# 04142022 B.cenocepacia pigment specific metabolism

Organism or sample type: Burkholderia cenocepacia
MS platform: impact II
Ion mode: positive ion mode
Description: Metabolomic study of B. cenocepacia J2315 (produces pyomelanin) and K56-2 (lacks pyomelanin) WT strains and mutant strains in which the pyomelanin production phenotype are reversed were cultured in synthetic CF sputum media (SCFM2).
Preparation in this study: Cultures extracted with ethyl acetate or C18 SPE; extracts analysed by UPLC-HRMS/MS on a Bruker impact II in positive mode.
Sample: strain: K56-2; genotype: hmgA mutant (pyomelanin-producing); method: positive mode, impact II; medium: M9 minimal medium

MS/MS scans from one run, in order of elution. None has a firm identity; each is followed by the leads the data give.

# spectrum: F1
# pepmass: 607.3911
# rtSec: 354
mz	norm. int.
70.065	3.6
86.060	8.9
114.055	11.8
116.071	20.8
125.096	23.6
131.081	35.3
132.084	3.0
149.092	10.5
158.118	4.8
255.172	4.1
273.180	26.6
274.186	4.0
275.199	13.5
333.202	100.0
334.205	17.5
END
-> Tentative composition C28H55N4O10+. Confidence 0.51.
Peaks:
86.060 C4H8NO+
114.055 C5H8NO2+
116.071 C5H10NO2+
125.096 C8H13O+
149.092 C5H13N2O3+
158.118 C8H16NO2+
273.180 C13H25N2O4+
333.202 C15H29N2O6+

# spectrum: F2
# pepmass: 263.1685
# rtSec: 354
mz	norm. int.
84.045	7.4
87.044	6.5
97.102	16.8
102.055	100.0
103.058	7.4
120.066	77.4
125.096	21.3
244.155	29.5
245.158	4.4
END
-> Ion C12H24NO5+, likely [M+H]+ of C12H23NO5; structure open. What was isolated is the M+1 isotope of that ion. Confidence 0.84.

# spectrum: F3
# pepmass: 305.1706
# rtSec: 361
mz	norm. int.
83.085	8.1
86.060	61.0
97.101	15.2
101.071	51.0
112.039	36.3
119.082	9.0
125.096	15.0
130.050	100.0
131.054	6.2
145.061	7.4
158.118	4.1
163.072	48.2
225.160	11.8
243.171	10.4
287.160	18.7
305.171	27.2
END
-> Ion C13H25N2O6+, likely [M+H]+ of C13H24N2O6; structure open. Confidence 0.73.
Peaks:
83.085 C6H11+
86.060 C4H8NO+
97.101 C7H13+
101.071 C4H9N2O+
112.039 C5H6NO2+
119.082 C4H11N2O2+
125.096 C8H13O+
130.050 C5H8NO3+
145.061 C5H9N2O3+
158.118 C8H16NO2+
163.072 C5H11N2O4+
225.160 C12H21N2O2+
243.171 C12H23N2O3+
287.160 C13H23N2O5+
305.171 C13H25N2O6+ (precursor)

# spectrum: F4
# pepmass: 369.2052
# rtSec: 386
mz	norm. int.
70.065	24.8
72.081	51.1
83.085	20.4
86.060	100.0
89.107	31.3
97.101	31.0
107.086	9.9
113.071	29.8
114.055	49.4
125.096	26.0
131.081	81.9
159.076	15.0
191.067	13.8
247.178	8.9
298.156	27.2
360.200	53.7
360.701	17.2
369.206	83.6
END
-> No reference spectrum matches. No formula scored well. Low-mass fragments fit 114.055 C5H8NO2+, 113.071 C5H9N2O+, 107.086 C8H11+, 97.101 C7H13+, 89.107 C4H13N2+, 86.060 C4H8NO+, 83.085 C6H11+, 72.081 C4H10N+, 70.065 C4H8N+. Often a marker: 70.065 (proline immonium); isomers are possible.

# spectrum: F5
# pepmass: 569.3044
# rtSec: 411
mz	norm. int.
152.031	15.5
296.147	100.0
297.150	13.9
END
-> Tentative composition C26H46N2NaO10+. Another ion of the same compound would help confirm this. Confidence 0.81.
Peaks:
152.031 C5H7NNaO3+

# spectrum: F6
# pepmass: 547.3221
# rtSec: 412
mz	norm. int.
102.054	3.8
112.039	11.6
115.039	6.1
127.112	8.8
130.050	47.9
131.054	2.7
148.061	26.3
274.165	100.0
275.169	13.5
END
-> Tentative composition C26H47N2O10+. Confidence 0.83.
Peaks:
112.039 C5H6NO2+
115.039 C5H7O3+
127.112 C8H15O+
130.050 C5H8NO3+
148.061 C5H10NO4+
274.165 C13H24NO5+

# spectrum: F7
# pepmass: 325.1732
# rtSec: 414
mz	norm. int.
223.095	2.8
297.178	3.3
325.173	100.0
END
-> Ion C14H26N2NaO5+, likely [M+Na]+ of C14H26N2O5; structure open. Another ion of the same compound would help confirm this. Confidence 0.80.
Peaks:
297.178 C13H26N2NaO4+
325.173 C14H26N2NaO5+ (precursor)

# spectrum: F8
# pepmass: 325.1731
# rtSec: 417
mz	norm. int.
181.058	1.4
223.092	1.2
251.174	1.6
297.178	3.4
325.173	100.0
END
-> Tentative composition C14H26N2NaO5+. Confidence 0.53.
Peaks:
181.058 C6H10N2NaO3+
223.092 C10H16NaO4+
297.178 C13H26N2NaO4+
325.173 C14H26N2NaO5+ (precursor)

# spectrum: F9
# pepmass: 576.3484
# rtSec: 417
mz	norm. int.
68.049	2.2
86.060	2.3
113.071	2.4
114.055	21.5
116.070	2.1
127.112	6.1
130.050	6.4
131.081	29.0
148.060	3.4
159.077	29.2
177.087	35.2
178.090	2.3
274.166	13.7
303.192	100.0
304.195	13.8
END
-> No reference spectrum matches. No formula scored well. Low-mass fragments fit 130.050 C5H8NO3+, 114.055 C5H8NO2+.

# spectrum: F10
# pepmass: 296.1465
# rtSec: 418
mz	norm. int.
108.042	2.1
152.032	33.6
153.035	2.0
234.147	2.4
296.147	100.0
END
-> Tentative composition C13H23NNaO5+. This scan alone may not settle the call. Confidence 0.88.
Peaks:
108.042 C4H7NNaO+
152.032 C5H7NNaO3+
234.147 C12H21NNaO2+
296.147 C13H23NNaO5+ (precursor)

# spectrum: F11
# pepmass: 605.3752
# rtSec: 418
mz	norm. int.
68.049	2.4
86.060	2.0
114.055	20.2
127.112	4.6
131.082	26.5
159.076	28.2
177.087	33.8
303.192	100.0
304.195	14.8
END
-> Tentative composition C28H53N4O10+. Confidence 0.73.
Peaks:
114.055 C5H8NO2+
127.112 C8H15O+
159.076 C6H11N2O3+
177.087 C6H13N2O4+
303.192 C14H27N2O5+

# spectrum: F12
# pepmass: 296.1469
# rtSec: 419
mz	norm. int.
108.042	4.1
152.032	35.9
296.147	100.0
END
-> Ion formula C13H23NNaO5+; adduct and structure open. Confidence 0.90.
Peaks:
108.042 C4H7NNaO+
152.032 C5H7NNaO3+
296.147 C13H23NNaO5+ (precursor)

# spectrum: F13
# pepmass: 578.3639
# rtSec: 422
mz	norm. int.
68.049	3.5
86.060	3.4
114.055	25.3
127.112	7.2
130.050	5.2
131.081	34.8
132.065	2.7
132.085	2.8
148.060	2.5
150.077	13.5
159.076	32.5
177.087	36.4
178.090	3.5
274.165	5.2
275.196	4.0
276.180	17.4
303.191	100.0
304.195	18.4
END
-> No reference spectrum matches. No formula scored well. Low-mass fragments fit 130.050 C5H8NO3+, 114.055 C5H8NO2+.

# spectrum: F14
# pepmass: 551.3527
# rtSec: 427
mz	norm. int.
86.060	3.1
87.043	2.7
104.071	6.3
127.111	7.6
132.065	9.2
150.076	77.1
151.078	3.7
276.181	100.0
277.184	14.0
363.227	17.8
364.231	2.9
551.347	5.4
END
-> Possibly a dimer of the ion at 276.181. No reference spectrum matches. Ranked ion formulas (unconfirmed): C26H51N2O10+ 0.10. Low-mass fragments fit 132.065 C5H10NO3+, 104.071 C4H10NO2+.

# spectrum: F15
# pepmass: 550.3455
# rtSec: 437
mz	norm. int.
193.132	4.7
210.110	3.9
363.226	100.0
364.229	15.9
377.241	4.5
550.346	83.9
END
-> Tentative composition C27H49N3NaO7+. Confidence 0.67.

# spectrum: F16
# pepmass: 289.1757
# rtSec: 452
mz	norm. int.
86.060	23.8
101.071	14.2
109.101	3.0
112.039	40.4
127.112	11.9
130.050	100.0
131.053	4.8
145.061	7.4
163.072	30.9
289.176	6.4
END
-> Ion C13H25N2O5+, likely [M+H]+ of C13H24N2O5; structure open. Confidence 0.86.
Peaks:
86.060 C4H8NO+
101.071 C4H9N2O+
112.039 C5H6NO2+
127.112 C8H15O+
130.050 C5H8NO3+
145.061 C5H9N2O3+
163.072 C5H11N2O4+
289.176 C13H25N2O5+ (precursor)

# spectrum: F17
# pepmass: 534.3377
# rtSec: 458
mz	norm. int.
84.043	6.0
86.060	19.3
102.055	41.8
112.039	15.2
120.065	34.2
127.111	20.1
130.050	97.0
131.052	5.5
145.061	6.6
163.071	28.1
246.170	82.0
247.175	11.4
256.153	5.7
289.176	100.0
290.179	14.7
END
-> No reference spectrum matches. No formula scored well. Low-mass fragments fit 130.050 C5H8NO3+, 120.065 C4H10NO3+, 112.039 C5H6NO2+, 102.055 C4H8NO2+, 86.060 C4H8NO+.

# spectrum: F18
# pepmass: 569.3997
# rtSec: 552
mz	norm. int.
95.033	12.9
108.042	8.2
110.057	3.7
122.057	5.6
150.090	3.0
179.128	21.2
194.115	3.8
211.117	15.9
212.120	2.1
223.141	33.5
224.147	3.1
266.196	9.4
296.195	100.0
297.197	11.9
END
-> Tentative composition C26H54N6NaO6+. Confidence 0.76.
Peaks:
108.042 C4H7NNaO+

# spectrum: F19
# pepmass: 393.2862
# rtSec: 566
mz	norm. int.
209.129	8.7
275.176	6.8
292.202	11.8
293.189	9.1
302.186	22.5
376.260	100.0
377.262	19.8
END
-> [M+NH4]+ of C21H33N3O3; best candidate, uncertain: CC(C)(C)C(=O)Nc1cc(NC(=O)C(C)(C)C)cc(NC(=O)C(C)(C)C)c1. Likely class: Benzene and substituted derivatives. Confidence 0.67.
Peaks:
209.129 C11H17N2O2+
275.176 C16H23N2O2+
292.202 C16H26N3O2+
376.260 C21H34N3O3+
Candidates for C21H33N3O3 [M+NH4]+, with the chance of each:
CC(C)(C)C(=O)Nc1cc(NC(=O)C(C)(C)C)cc(NC(=O)C(C)(C)C)c1 67%
N-[3,5-bis(2-methylbutanoylamino)phenyl]-2-methylbutanamide, CCC(C)C(=O)Nc1cc(NC(=O)C(C)CC)cc(NC(=O)C(C)CC)c1 5%
other 28%

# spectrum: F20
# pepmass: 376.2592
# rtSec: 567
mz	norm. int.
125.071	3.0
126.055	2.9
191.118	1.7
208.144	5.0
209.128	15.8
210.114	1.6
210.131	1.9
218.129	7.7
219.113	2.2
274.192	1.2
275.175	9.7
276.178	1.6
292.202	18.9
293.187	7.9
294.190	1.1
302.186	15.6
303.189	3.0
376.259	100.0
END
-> [M+H]+ of C21H33N3O3, probably CC(C)(C)C(=O)Nc1cc(NC(=O)C(C)(C)C)cc(NC(=O)C(C)(C)C)c1. Confidence 0.71.
Peaks:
125.071 C6H9N2O+
126.055 C6H8NO2+
191.118 C11H15N2O+
208.144 C11H18N3O+
209.128 C11H17N2O2+
218.129 C12H16N3O+
219.113 C12H15N2O2+
274.192 C16H24N3O+
275.175 C16H23N2O2+ from *c1cc(NC(=O)C(C)(C)C)cc(NC(=O)C(C)(C)C)c1
292.202 C16H26N3O2+ from *Nc1cc(NC(=O)C(C)(C)C)cc(NC(=O)C(C)(C)C)c1
293.187 C16H25N2O3+
302.186 C17H24N3O2+
376.259 C21H34N3O3+ (precursor)
Candidates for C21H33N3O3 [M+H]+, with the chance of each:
CC(C)(C)C(=O)Nc1cc(NC(=O)C(C)(C)C)cc(NC(=O)C(C)(C)C)c1 71%
other 29%

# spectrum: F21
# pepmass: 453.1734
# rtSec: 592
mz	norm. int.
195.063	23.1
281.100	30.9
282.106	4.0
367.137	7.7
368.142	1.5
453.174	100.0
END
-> [M+Na]+ of C20H30O10; best candidate, uncertain: CC1CC(=O)OC(C)CC(=O)OC(C)CC(=O)OC(C)CC(=O)OC(C)CC(=O)O1. Likely class: Carboxylic acids and derivatives. Confidence 0.51.
Candidates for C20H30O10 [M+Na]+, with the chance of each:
CC1CC(=O)OC(C)CC(=O)OC(C)CC(=O)OC(C)CC(=O)OC(C)CC(=O)O1 51%
CCC1OC(=O)C(CC)OC(=O)C(CC)OC(=O)C(CC)OC(=O)C(CC)OC1=O 4%
other 45%

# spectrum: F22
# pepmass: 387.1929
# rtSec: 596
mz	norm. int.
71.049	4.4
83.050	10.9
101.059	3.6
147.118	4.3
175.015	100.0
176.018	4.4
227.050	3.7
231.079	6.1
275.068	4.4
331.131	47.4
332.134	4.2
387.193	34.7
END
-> Tentative composition C21H27N2O5+. This scan alone may not settle the call.

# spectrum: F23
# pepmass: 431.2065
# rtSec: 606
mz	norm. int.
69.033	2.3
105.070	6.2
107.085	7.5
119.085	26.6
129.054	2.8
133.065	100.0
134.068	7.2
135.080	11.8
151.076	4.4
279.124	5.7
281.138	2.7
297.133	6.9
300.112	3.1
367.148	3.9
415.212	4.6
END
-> Tentative composition C24H31O7+. Confidence 0.58.
Peaks:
105.070 C8H9+
107.085 C8H11+
119.085 C9H11+
133.065 C9H9O+
135.080 C9H11O+
151.076 C9H11O2+
279.124 C15H19O5+
297.133 C15H21O6+

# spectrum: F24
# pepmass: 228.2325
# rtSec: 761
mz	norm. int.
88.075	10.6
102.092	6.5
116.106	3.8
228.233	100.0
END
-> Likely Tetradecanamide, CCCCCCCCCCCCCC(N)=O or a close isomer (C14H29NO, [M+H]+). Confidence 0.74.
Peaks:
88.075 C4H10NO+
102.092 C5H12NO+
116.106 C6H14NO+
228.233 C14H30NO+ (precursor)
Candidates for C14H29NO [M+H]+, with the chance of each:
Tetradecanamide, CCCCCCCCCCCCCC(N)=O 74%
N-methyltridecanamide, CCCCCCCCCCCCC(=O)NC 4%
other 22%

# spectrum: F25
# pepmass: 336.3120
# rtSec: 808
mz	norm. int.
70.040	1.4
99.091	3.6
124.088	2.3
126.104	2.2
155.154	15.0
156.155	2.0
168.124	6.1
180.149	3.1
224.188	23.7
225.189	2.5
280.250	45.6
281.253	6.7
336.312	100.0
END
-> [M+H]+ of C19H37N5; best candidate, uncertain: 2-N,2-N,4-N,4-N-tetrabutyl-1,3,5-triazine-2,4-diamine, CCCCN(CCCC)c1ncnc(N(CCCC)CCCC)n1. Confidence 0.60.
Peaks:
99.091 C5H11N2+
124.088 C6H10N3+
155.154 C9H19N2+
168.124 C7H14N5+
180.149 C10H18N3+
224.188 C11H22N5+
280.250 C15H30N5+
336.312 C19H38N5+ (precursor)
Candidates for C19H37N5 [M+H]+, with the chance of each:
2-N,2-N,4-N,4-N-tetrabutyl-1,3,5-triazine-2,4-diamine, CCCCN(CCCC)c1ncnc(N(CCCC)CCCC)n1 60%
CC(C)CN(CC(C)C)c1ncnc(N(CC(C)C)CC(C)C)n1 (in silico) 3%
other 37%
